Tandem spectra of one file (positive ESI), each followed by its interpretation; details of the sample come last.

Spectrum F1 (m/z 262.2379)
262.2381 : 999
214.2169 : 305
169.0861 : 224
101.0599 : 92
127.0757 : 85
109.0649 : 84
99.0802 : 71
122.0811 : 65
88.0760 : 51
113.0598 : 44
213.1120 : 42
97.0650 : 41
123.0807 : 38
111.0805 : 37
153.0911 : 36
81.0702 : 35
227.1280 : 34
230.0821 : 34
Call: Ion formula probably C14H32NO3+. RT = 7.5 min.
Structure candidates for C14H32NO3 [M]+, most likely first: CCCCCCCCCC[N+](O)(CCO)CCO (in silico): 0.14; other: 0.86
Peak assignments: 262.2381 precursor; 214.2169 C13H28NO+ (loss of CH4O2); 127.0757 C7H11O2+ (loss of C7H21NO); 122.0811 C4H12NO3+ (loss of C10H20); 113.0598 C6H9O2+ (loss of C8H23NO); 111.0805 C7H11O+ (loss of C7H21NO2); 109.0649 C7H9O+ (loss of C7H23NO2); 101.0599 C5H9O2+ (loss of C9H23NO); 99.0802 C6H11O+ (loss of C8H21NO2); 97.0650 C6H9O+ (loss of C8H23NO2); 88.0760 C4H10NO+ (loss of C10H22O2); 81.0702 C6H9+ (loss of C8H23NO3)

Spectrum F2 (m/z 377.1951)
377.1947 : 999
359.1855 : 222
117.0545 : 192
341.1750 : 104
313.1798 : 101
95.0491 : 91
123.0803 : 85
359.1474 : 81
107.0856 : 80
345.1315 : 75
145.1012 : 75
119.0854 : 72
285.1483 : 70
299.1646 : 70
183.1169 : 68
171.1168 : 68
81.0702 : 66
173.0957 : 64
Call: Likely formula C21H28O6 ([M+H]+, ion C21H29O6+). RT = 7.6 min.
Peak assignments: 377.1947 precursor; 359.1855 C21H27O5+ (loss of H2O); 341.1750 C21H25O4+ (loss of 2 H2O); 313.1798 C20H25O3+ (loss of CH2O2 + H2O); 299.1646 C19H23O3+ (loss of C2H6O3); 285.1483 C18H21O3+ (loss of C3H8O3); 183.1169 C14H15+ (loss of C7H14O6); 173.0957 C12H13O+; 171.1168 C13H15+; 145.1012 C11H13+; 119.0854 C9H11+; 117.0545 C5H9O3+; 107.0856 C8H11+; 95.0491 C6H7O+; 81.0702 C6H9+

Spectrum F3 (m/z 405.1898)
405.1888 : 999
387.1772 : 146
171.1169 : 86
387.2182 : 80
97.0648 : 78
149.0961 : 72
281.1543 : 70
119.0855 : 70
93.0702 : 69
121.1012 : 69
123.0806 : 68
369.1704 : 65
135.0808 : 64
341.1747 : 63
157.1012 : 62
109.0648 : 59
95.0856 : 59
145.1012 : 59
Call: Ion formula C22H29O7+; adduct and structure open. This scan alone may not settle the call. RT = 7.6 min.
Peak assignments: 405.1888 precursor; 369.1704 C22H25O5+ (loss of 2 H2O); 341.1747 C21H25O4+ (loss of CH2O2 + H2O); 281.1543 C19H21O2+ (loss of C3H8O5); 171.1169 C13H15+; 157.1012 C12H13+; 149.0961 C10H13O+; 145.1012 C11H13+; 135.0808 C9H11O+; 121.1012 C9H13+; 119.0855 C9H11+; 109.0648 C7H9O+; 97.0648 C6H9O+; 95.0856 C7H11+; 93.0702 C7H9+

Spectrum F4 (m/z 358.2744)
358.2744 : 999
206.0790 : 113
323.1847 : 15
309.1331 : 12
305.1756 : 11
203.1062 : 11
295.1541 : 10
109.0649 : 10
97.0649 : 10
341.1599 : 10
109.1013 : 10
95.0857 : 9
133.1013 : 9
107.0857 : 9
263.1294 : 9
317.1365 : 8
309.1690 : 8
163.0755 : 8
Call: Fragments with one fitting formula: 133.1013 C10H13+, 109.1013 C8H13+, 109.0649 C7H9O+, 107.0857 C8H11+, 97.0649 C6H9O+, 95.0857 C7H11+. RT = 7.7 min

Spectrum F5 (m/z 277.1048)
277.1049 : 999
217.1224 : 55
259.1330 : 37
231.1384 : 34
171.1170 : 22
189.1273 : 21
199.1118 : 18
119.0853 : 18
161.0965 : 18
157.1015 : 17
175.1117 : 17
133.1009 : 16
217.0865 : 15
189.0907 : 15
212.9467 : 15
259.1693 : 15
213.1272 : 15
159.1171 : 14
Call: Ion formula probably C13H18NaO5+. RT = 7.7 min.
Peak assignments: 277.1049 precursor; 217.0865 C13H13O3+ (loss of H5NaO2); 189.0907 C12H13O2+ (loss of CH5NaO3); 175.1117 C12H15O+ (loss of CH3NaO4); 161.0965 C11H13O+ (loss of C2H5NaO4); 159.1171 C12H15+ (loss of CH3NaO5); 157.1015 C12H13+ (loss of CH5NaO5); 133.1009 C10H13+ (loss of C3H5NaO5); 119.0853 C9H11+ (loss of C4H7NaO5)

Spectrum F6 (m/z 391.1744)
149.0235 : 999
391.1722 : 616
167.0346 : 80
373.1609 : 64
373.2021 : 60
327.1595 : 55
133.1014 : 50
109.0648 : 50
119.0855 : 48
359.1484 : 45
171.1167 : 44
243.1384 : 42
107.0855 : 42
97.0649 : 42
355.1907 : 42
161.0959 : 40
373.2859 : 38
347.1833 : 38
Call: Formula candidates: C21H27O7+ 0.55. Top candidate: [M+H]+ of C21H26O7. Assuming C21H27O7+: peaks explained: 359.1484 C20H23O6+, 327.1595 C20H23O4+, 243.1384 C16H19O2+, 171.1167 C13H15+, 167.0346 C8H7O4+, 161.0959 C11H13O+, 149.0235 C8H5O3+, 133.1014 C10H13+, 119.0855 C9H11+, 109.0648 C7H9O+, 107.0855 C8H11+, 97.0649 C6H9O+. RT = 7.7 min

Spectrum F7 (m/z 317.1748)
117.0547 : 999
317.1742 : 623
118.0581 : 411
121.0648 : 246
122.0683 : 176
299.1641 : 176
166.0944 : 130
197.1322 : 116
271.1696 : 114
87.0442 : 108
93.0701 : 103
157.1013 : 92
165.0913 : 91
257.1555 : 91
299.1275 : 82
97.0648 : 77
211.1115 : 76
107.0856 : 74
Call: Likely formula C19H24O4 ([M+H]+, ion C19H25O4+). RT = 7.8 min.
Peak assignments: 317.1742 precursor; 299.1641 C19H23O3+ (loss of H2O); 271.1696 C18H23O2+ (loss of CH2O2); 211.1115 C15H15O+ (loss of C4H10O3); 197.1322 C15H17+ (loss of C4H8O4); 165.0913 C10H13O2+ (loss of C9H12O2); 157.1013 C12H13+ (loss of C7H12O4); 121.0648 C8H9O+ (loss of C11H16O3); 117.0547 C5H9O3+; 107.0856 C8H11+; 97.0648 C6H9O+; 93.0701 C7H9+; 87.0442 C4H7O2+

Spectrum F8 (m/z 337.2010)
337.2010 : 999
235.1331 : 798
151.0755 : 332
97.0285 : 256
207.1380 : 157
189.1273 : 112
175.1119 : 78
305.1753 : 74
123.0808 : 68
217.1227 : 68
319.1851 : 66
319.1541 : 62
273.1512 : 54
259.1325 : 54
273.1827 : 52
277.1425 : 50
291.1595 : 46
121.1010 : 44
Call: Likely formula C19H28O5 ([M+H]+, ion C19H29O5+). RT = 7.8 min.
Peak assignments: 337.2010 precursor; 305.1753 C18H25O4+ (loss of CH4O); 291.1595 C17H23O4+ (loss of C2H6O); 259.1325 C16H19O3+ (loss of C3H10O2); 235.1331 C14H19O3+ (loss of C5H10O2); 217.1227 C14H17O2+ (loss of C5H12O3); 207.1380 C13H19O2+ (loss of C6H10O3); 189.1273 C13H17O+ (loss of C6H12O4); 175.1119 C12H15O+ (loss of C7H14O4); 151.0755 C9H11O2+ (loss of C10H18O3); 121.1010 C9H13+; 97.0285 C5H5O2+

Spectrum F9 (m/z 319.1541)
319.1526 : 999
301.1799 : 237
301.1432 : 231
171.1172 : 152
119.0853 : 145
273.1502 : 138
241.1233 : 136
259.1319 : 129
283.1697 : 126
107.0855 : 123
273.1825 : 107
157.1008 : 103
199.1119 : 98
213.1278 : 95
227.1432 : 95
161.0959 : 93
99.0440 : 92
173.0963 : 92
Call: Ion formula C18H23O5+; adduct and structure open. RT = 7.9 min.
Peak assignments: 319.1526 precursor; 301.1432 C18H21O4+ (loss of H2O); 241.1233 C16H17O2+ (loss of C2H6O3); 227.1432 C16H19O+ (loss of C2H4O4); 213.1278 C15H17O+ (loss of C3H6O4); 199.1119 C14H15O+ (loss of C4H8O4); 173.0963 C12H13O+ (loss of C6H10O4); 171.1172 C13H15+ (loss of C5H8O5); 161.0959 C11H13O+ (loss of C7H10O4); 157.1008 C12H13+ (loss of C6H10O5); 119.0853 C9H11+; 107.0855 C8H11+; 99.0440 C5H7O2+

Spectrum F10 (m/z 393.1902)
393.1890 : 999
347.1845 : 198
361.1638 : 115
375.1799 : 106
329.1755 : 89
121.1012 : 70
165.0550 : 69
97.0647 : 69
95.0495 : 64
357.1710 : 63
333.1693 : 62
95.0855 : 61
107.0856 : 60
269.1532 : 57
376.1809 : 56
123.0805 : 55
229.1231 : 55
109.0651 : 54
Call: Likely formula C21H28O7 ([M+H]+, ion C21H29O7+). RT = 7.9 min.
Peak assignments: 393.1890 precursor; 375.1799 C21H27O6+ (loss of H2O); 361.1638 C20H25O6+ (loss of CH4O); 347.1845 C20H27O5+ (loss of CH2O2); 333.1693 C19H25O5+ (loss of C2H4O2); 329.1755 C20H25O4+ (loss of CH2O2 + H2O); 269.1532 C18H21O2+ (loss of C3H8O5); 229.1231 C15H17O2+ (loss of C6H12O5); 165.0550 C9H9O3+; 121.1012 C9H13+; 109.0651 C7H9O+; 107.0856 C8H11+; 97.0647 C6H9O+; 95.0855 C7H11+; 95.0495 C6H7O+

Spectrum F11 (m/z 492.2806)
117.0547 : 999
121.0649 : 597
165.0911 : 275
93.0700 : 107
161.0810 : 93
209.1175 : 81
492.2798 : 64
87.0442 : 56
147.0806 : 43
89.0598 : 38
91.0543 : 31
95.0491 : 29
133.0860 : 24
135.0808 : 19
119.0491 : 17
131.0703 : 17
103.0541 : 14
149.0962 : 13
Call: [M+NH4]+ of C23H38O10; best candidate, uncertain: COC(=O)COCCOCCOCCOCCOCCOCCOCCOc1ccccc1. RT = 8.0 min.
Structure candidates for C23H38O10 [M+NH4]+, most likely first: COC(=O)COCCOCCOCCOCCOCCOCCOCCOc1ccccc1: 0.64; O=C(O)CCOCCOCCOCCOCCOCCOCCOCCOc1ccccc1: 0.04; other: 0.32
Peak assignments: 492.2798 precursor; 209.1175 C12H17O3+; 165.0911 C10H13O2+; 161.0810 C7H13O4+; 147.0806 C10H11O+; 121.0649 C8H9O+; 117.0547 C5H9O3+; 93.0700 C7H9+; 87.0442 C4H7O2+

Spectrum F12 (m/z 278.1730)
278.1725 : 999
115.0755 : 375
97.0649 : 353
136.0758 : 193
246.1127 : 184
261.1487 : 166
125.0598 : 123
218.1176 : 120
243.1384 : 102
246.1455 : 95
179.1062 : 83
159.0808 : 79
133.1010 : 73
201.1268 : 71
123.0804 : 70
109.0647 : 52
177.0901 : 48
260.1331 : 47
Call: Fragments with one fitting formula: 133.1010 C10H13+, 125.0598 C7H9O2+, 115.0755 C6H11O2+, 109.0647 C7H9O+, 97.0649 C6H9O+. RT = 8.0 min

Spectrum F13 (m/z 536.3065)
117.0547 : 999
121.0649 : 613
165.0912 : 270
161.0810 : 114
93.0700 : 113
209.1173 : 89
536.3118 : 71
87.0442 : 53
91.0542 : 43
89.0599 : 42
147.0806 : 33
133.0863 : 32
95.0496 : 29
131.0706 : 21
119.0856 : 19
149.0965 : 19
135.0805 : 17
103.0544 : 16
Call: [M+NH4]+ of C25H42O11; best candidate, uncertain: COC(=O)COCCOCCOCCOCCOCCOCCOCCOCCOc1ccccc1. RT = 8.1 min.
Structure candidates for C25H42O11 [M+NH4]+, most likely first: COC(=O)COCCOCCOCCOCCOCCOCCOCCOCCOc1ccccc1: 0.57; O=C(O)CCOCCOCCOCCOCCOCCOCCOCCOCCOc1ccccc1: 0.08; other: 0.35
Peak assignments: 536.3118 precursor; 209.1173 C12H17O3+; 165.0912 C10H13O2+; 161.0810 C7H13O4+; 121.0649 C8H9O+; 117.0547 C5H9O3+; 93.0700 C7H9+; 91.0542 C7H7+; 89.0599 C4H9O2+; 87.0442 C4H7O2+

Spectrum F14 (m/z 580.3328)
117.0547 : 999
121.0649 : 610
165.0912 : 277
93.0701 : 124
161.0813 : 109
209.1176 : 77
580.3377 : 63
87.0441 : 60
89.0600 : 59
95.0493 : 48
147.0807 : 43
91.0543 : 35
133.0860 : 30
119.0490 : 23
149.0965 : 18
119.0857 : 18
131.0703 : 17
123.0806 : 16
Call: [M+NH4]+ of C27H46O12; best candidate, uncertain: COC(=O)COCCOCCOCCOCCOCCOCCOCCOCCOCCOc1ccccc1. RT = 8.1 min.
Structure candidates for C27H46O12 [M+NH4]+, most likely first: COC(=O)COCCOCCOCCOCCOCCOCCOCCOCCOCCOc1ccccc1: 0.57; O=C(O)CCOCCOCCOCCOCCOCCOCCOCCOCCOCCOc1ccccc1: 0.06; other: 0.37
Peak assignments: 580.3377 precursor; 209.1176 C12H17O3+; 165.0912 C10H13O2+; 161.0813 C7H13O4+; 147.0807 C10H11O+; 121.0649 C8H9O+; 117.0547 C5H9O3+; 95.0493 C6H7O+; 93.0701 C7H9+; 89.0600 C4H9O2+; 87.0441 C4H7O2+

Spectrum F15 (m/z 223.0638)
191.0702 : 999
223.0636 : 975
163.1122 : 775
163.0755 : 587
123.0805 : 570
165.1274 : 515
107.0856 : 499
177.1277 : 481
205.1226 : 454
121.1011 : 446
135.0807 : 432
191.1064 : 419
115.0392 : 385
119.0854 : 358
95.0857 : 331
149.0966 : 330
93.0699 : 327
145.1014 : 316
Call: Fragments with one fitting formula: 135.0807 C9H11O+, 119.0854 C9H11+, 115.0392 C5H7O3+, 107.0856 C8H11+, 95.0857 C7H11+, 93.0699 C7H9+. RT = 8.2 min

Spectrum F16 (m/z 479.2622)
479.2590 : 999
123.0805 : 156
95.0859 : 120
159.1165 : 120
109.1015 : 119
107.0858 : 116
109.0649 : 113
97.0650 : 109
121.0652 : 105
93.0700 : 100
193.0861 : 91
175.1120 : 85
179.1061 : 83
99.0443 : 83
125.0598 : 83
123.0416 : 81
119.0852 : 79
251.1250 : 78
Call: Likely formula C24H40O8 ([M+Na]+, ion C24H40NaO8+). Another ion of the same compound would help confirm this. RT = 8.2 min.
Peak assignments: 479.2590 precursor; 251.1250 C12H20NaO4+; 193.0861 C11H13O3+; 179.1061 C11H15O2+; 175.1120 C12H15O+; 159.1165 C12H15+; 125.0598 C7H9O2+; 123.0416 C5H8NaO2+; 121.0652 C8H9O+; 119.0852 C9H11+; 109.1015 C8H13+; 109.0649 C7H9O+; 107.0858 C8H11+; 99.0443 C5H7O2+; 97.0650 C6H9O+; 95.0859 C7H11+; 93.0700 C7H9+

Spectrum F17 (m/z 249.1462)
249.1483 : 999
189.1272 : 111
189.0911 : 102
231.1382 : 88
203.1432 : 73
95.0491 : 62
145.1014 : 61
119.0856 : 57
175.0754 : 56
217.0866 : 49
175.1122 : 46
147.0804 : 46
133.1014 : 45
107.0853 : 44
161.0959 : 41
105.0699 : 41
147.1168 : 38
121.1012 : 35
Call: Fragments with one fitting formula: 121.1012 C9H13+, 107.0853 C8H11+, 95.0491 C6H7O+. RT = 8.2 min

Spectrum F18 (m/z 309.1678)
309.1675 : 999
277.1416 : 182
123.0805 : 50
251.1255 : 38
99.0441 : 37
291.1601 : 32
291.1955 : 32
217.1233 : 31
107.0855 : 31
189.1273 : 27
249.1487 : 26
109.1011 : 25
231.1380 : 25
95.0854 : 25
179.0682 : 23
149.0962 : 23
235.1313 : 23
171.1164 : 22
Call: Formula candidates: C15H26NaO5+ 0.22. Mass differences fit CH4O to 277.1416. Fragments with one fitting formula: 149.0962 C10H13O+, 109.1011 C8H13+, 107.0855 C8H11+, 99.0441 C5H7O2+, 95.0854 C7H11+. RT = 8.3 min

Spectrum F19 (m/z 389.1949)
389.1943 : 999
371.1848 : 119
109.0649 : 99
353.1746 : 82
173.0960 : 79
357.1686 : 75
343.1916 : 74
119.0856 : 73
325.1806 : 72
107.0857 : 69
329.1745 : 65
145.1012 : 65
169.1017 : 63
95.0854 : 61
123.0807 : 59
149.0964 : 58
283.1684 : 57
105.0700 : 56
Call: Ion formula probably C22H29O6+. This scan alone may not settle the call. RT = 8.4 min.
Structure candidates for C22H28O6 [M+H]+, most likely first: Quassin, COC1=CC(C)C2CC3OC(=O)CC4C(C)=C(OC)C(=O)C(C2(C)C1=O)C34C: 0.28; COC1=CC(C)C2CC3OC(=O)C=C4C(C)C5OCOC5C(C43C)C2(C)C1=O: 0.03; COC1(C)C2(C(C)C)OC2C2OC23C2(C)CCC4=C(COC4=O)C2CC2OC213: 0.03; other: 0.66
Peak assignments: 389.1943 precursor; 371.1848 C22H27O5+ (loss of H2O); 353.1746 C22H25O4+ (loss of 2 H2O); 343.1916 C21H27O4+ (loss of CH2O2); 329.1745 C20H25O4+ (loss of C2H4O2); 325.1806 C21H25O3+ (loss of CH2O2 + H2O); 173.0960 C12H13O+; 169.1017 C13H13+; 149.0964 C10H13O+; 145.1012 C11H13+; 119.0856 C9H11+; 109.0649 C7H9O+; 107.0857 C8H11+; 105.0700 C8H9+; 95.0854 C7H11+

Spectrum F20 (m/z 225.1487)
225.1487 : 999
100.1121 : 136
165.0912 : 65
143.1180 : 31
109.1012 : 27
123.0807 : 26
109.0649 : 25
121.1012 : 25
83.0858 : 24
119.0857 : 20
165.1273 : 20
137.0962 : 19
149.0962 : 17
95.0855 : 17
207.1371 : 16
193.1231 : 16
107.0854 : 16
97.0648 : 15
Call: Likely formula C13H20O3 ([M+H]+, ion C13H21O3+). RT = 8.5 min.
Peak assignments: 225.1487 precursor; 193.1231 C12H17O2+ (loss of CH4O); 165.1273 C11H17O+ (loss of C2H4O2); 165.0912 C10H13O2+ (loss of C3H8O); 149.0962 C10H13O+ (loss of C3H8O2); 137.0962 C9H13O+ (loss of C4H8O2); 121.1012 C9H13+ (loss of C4H8O3); 119.0857 C9H11+ (loss of C4H10O3); 109.1012 C8H13+ (loss of C5H8O3); 109.0649 C7H9O+ (loss of C6H12O2); 107.0854 C8H11+ (loss of C5H10O3); 97.0648 C6H9O+ (loss of C7H12O2); 95.0855 C7H11+ (loss of C6H10O3); 83.0858 C6H11+ (loss of C7H10O3)

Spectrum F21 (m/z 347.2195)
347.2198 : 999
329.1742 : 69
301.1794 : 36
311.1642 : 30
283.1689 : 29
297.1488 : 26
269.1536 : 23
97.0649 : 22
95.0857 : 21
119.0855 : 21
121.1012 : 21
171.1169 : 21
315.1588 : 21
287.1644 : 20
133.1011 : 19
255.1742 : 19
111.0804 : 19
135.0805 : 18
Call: Ion formula C19H32NaO4+; adduct and structure open. Another ion of the same compound would help confirm this. RT = 8.5 min.
Peak assignments: 347.2198 precursor; 255.1742 C18H23O+ (loss of CH9NaO3); 171.1169 C13H15+ (loss of C6H17NaO4); 135.0805 C9H11O+; 133.1011 C10H13+; 121.1012 C9H13+; 119.0855 C9H11+; 111.0804 C7H11O+; 97.0649 C6H9O+; 95.0857 C7H11+

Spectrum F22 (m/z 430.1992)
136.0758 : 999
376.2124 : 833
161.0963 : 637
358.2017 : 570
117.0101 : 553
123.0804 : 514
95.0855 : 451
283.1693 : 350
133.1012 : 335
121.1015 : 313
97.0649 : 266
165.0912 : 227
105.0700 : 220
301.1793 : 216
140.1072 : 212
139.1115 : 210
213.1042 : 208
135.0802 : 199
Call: Formula candidates: C21H33ClNO6+ 0.13. Fragments with one fitting formula: 165.0912 C10H13O2+, 140.1072 C8H14NO+, 139.1115 C9H15O+, 136.0758 C8H10NO+, 135.0802 C9H11O+, 133.1012 C10H13+, 121.1015 C9H13+, 105.0700 C8H9+, 97.0649 C6H9O+, 95.0855 C7H11+. Often a marker: 136.0758 (tyrosine immonium); isomers are possible. RT = 8.6 min

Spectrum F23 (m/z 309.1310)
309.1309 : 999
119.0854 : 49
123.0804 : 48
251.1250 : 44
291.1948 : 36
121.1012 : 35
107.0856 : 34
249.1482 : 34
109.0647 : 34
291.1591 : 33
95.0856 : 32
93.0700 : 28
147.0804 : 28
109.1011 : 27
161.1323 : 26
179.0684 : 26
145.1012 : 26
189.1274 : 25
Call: Ion formula probably C14H22NaO6+. RT = 8.6 min.
Peak assignments: 309.1309 precursor; 251.1250 C12H20NaO4+ (loss of C2H2O2); 189.1274 C13H17O+ (loss of CH5NaO5); 179.0684 C8H12NaO3+ (loss of C6H10O3); 161.1323 C12H17+ (loss of C2H5NaO6); 147.0804 C10H11O+ (loss of C4H11NaO5); 145.1012 C11H13+ (loss of C3H9NaO6); 121.1012 C9H13+ (loss of C5H9NaO6); 119.0854 C9H11+ (loss of C5H11NaO6); 109.1011 C8H13+; 109.0647 C7H9O+; 107.0856 C8H11+; 95.0856 C7H11+; 93.0700 C7H9+

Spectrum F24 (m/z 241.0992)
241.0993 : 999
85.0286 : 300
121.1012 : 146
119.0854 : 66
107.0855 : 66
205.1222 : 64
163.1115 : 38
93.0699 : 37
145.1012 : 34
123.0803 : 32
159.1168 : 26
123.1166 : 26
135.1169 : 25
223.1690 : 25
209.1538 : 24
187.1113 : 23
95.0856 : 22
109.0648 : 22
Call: Ion formula probably C13H18ClO2+. This spectrum alone may not be enough to confirm it. RT = 8.7 min.
Peak assignments: 241.0993 precursor; 205.1222 C13H17O2+ (loss of HCl); 187.1113 C13H15O+ (loss of H3ClO); 163.1115 C11H15O+ (loss of C2H3ClO); 159.1168 C12H15+ (loss of CH3ClO2); 145.1012 C11H13+ (loss of C2H5ClO2); 135.1169 C10H15+ (loss of C3H3ClO2); 123.1166 C9H15+ (loss of C4H3ClO2); 121.1012 C9H13+ (loss of C4H5ClO2); 119.0854 C9H11+ (loss of C4H7ClO2); 109.0648 C7H9O+ (loss of C6H9ClO); 107.0855 C8H11+ (loss of C5H7ClO2); 95.0856 C7H11+ (loss of C6H7ClO2); 93.0699 C7H9+ (loss of C6H9ClO2); 85.0286 C4H5O2+ (loss of C9H13Cl)

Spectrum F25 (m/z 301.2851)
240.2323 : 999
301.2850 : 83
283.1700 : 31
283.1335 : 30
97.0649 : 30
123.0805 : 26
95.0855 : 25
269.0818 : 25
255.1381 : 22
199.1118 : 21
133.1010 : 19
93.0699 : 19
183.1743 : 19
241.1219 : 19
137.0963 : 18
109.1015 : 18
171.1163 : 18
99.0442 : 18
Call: Likely formula C17H36N2O2 ([M+H]+, ion C17H37N2O2+). RT = 8.8 min.
Structure candidates for C17H36N2O2 [M+H]+, most likely first: lauramidopropyl dimethylamine oxide, CCCCCCCCCCCC(=O)NCCC[N+](C)(C)[O-]: 0.49; other: 0.51
Peak assignments: 301.2850 precursor; 240.2323 C15H30NO+ (loss of C2H7NO)

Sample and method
Source given for the study: environmental samples
MS platform: Q Exactive
Preparation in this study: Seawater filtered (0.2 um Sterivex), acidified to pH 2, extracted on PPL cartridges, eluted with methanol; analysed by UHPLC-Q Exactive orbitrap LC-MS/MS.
Run details: extract: PPL solid-phase extraction, methanol eluate; setting: dark incubation experiment; material: seawater dissolved organic matter extract
Dataset: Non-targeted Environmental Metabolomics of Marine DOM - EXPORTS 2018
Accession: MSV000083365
